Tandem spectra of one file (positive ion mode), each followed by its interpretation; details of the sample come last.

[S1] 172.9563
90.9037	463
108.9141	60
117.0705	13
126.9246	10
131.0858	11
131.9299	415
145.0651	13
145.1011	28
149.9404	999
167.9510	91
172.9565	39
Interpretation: Likely inorganic or metal-containing ion. (p = 0.80). Eluted at 3.6 min.

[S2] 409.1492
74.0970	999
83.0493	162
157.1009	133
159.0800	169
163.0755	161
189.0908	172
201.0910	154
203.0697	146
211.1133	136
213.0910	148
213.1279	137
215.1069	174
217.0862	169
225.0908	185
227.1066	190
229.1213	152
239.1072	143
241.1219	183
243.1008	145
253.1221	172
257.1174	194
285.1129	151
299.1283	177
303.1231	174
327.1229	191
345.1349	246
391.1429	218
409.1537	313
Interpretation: Ion C20H25O9+, likely [M+H]+ of C20H24O9; structure open. (p = 0.92). Eluted at 3.6 min.
Peak assignments: 409.1537 C20H25O9+ (precursor); 345.1349 C19H21O6+ loss of CH2O2 + H2O; 327.1229 C19H19O5+ loss of CH6O4; 303.1231 C17H19O5+; 299.1283 C18H19O4+; 285.1129 C17H17O4+; 257.1174 C16H17O3+; 253.1221 C17H17O2+; 241.1219 C16H17O2+; 239.1072 C16H15O2+; 227.1066 C15H15O2+; 225.0908 C15H13O2+; 217.0862 C13H13O3+; 215.1069 C14H15O2+; 213.1279 C15H17O+; 213.0910 C14H13O2+; 201.0910 C13H13O2+; 189.0908 C12H13O2+; 163.0755 C10H11O2+; 159.0800 C11H11O+; 157.1009 C12H13+; 83.0493 C5H7O+
Structure candidates for C20H24O9 [M+H]+, most likely first: Eurycomanone, C=C1C(O)C2(O)OCC34C(CC5C(C)=CC(=O)C(O)C5(C)C23)OC(=O)C(O)C14O 0.20; CC1=CC(=O)C(O)C2(C)C1CC1OC(=O)C(O)C3(O)C(C)C4(O)C(=O)OCC13C42 0.11; CC1C(=O)OC2C(O)C34C5CC(C(C)(C)C)C36CC(=O)OC6OC4(C(=O)O5)C12O 0.07; CC1C(=O)OC2CC34C5OC(=O)C3(OC3OC(=O)C(O)C34C(C(C)(C)C)C5O)C21 0.04; other 0.58

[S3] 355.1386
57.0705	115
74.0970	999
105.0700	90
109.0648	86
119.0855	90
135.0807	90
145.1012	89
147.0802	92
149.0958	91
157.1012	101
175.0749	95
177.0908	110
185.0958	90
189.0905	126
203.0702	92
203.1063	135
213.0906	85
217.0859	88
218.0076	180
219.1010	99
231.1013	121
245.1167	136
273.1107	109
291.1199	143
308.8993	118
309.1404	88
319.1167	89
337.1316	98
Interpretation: The ion is C17H23O8+. A better scan would help confirm this. Eluted at 3.6 min.

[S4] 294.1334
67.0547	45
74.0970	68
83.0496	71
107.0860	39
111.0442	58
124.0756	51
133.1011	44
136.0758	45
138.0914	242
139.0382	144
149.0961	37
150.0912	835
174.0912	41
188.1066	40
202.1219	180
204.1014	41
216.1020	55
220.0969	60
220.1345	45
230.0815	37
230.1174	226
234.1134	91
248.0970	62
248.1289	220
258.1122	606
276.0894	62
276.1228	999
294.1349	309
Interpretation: Ion C15H20NO5+, likely [M+H]+ of C15H19NO5; structure open. (p = 0.82). Eluted at 3.6 min.
Peak assignments: 294.1349 C15H20NO5+ (precursor); 276.1228 C15H18NO4+ loss of H2O; 258.1122 C15H16NO3+ loss of 2 H2O; 248.1289 C14H18NO3+ loss of CH2O2; 234.1134 C13H16NO3+ loss of C2H4O2; 230.1174 C14H16NO2+ loss of CH2O2 + H2O; 220.1345 C13H18NO2+ loss of C2H2O3; 220.0969 C12H14NO3+ loss of C3H6O2; 216.1020 C13H14NO2+ loss of C2H6O3; 204.1014 C12H14NO2+ loss of C3H6O3; 174.0912 C11H12NO+; 150.0912 C9H12NO+; 138.0914 C8H12NO+; 136.0758 C8H10NO+; 133.1011 C10H13+; 124.0756 C7H10NO+; 111.0442 C6H7O2+; 83.0496 C5H7O+; 74.0970 C4H12N+; 67.0547 C5H7+

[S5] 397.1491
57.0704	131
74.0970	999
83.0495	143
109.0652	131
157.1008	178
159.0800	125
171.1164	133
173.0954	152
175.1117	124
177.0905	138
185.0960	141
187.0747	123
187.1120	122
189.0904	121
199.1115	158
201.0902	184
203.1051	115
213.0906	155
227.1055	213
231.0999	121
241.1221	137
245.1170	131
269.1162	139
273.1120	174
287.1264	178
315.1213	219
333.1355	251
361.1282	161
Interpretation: The ion is C19H25O9+. A better scan would help confirm this. Eluted at 3.6 min.

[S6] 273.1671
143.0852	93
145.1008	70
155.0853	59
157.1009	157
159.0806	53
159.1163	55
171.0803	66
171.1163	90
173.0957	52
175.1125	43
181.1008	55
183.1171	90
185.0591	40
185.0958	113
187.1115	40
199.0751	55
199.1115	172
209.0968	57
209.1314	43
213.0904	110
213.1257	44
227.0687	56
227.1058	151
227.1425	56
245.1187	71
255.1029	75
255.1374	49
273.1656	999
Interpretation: Unassigned. Eluted at 3.6 min.

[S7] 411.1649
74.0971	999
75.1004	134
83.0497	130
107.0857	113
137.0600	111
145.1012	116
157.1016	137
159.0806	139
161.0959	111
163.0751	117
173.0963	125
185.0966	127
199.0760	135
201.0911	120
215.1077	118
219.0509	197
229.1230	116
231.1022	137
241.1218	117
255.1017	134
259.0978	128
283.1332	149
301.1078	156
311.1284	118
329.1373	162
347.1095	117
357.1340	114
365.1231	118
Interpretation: Tentative composition C20H27O9+. (p = 0.57). Eluted at 3.7 min.
Peak assignments: 365.1231 C18H21O8+ loss of C2H6O; 357.1340 C20H21O6+ loss of 3 H2O; 311.1284 C19H19O4+; 301.1078 C17H17O5+; 283.1332 C18H19O3+; 259.0978 C15H15O4+; 231.1022 C14H15O3+; 229.1230 C15H17O2+; 219.0509 C8H11O7+; 215.1077 C14H15O2+; 201.0911 C13H13O2+; 199.0760 C13H11O2+; 185.0966 C13H13O+; 173.0963 C12H13O+; 163.0751 C10H11O2+; 161.0959 C11H13O+; 159.0806 C11H11O+; 157.1016 C12H13+; 145.1012 C11H13+; 137.0600 C8H9O2+; 107.0857 C8H11+; 83.0497 C5H7O+

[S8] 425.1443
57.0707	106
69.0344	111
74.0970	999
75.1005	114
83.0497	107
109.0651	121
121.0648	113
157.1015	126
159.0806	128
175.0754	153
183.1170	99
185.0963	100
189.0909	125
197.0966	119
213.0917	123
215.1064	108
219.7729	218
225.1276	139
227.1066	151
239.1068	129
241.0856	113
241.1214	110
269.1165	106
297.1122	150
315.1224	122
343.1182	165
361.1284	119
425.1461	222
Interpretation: Tentative composition C20H25O10+. (p = 0.54). Eluted at 3.7 min.
Peak assignments: 425.1461 C20H25O10+ (precursor); 361.1284 C19H21O7+ loss of CH2O2 + H2O; 343.1182 C19H19O6+ loss of CH6O4; 297.1122 C18H17O4+; 241.0856 C15H13O3+; 239.1068 C16H15O2+; 227.1066 C15H15O2+; 225.1276 C16H17O+; 215.1064 C14H15O2+; 213.0917 C14H13O2+; 197.0966 C14H13O+; 189.0909 C12H13O2+; 185.0963 C13H13O+; 183.1170 C14H15+; 175.0754 C11H11O2+; 159.0806 C11H11O+; 157.1015 C12H13+; 121.0648 C8H9O+; 109.0651 C7H9O+; 83.0497 C5H7O+; 69.0344 C4H5O+; 57.0707 C4H9+
Structure candidates for C20H24O10 [M+H]+, most likely first: Pasakbumin b, CC1=CC(=O)C(O)C2(C)C1CC1OC(=O)C(O)C3(O)C4(CO4)C(O)C4(O)OCC13C42 0.21; CC1=CC(=O)C(O)C2(C)C1CC1OC(=O)C(O)C3(O)C4(CO4)C(O)C4(O)COC13C42 0.07; other 0.72

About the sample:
Source given for the study: environmental samples
Instrument: Q Exactive
Preparation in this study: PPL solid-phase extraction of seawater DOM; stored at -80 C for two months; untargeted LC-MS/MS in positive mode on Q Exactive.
Setting: shipboard incubation experiment
Material: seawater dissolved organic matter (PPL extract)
Method: LC-MS/MS positive mode, Q Exactive
Dataset: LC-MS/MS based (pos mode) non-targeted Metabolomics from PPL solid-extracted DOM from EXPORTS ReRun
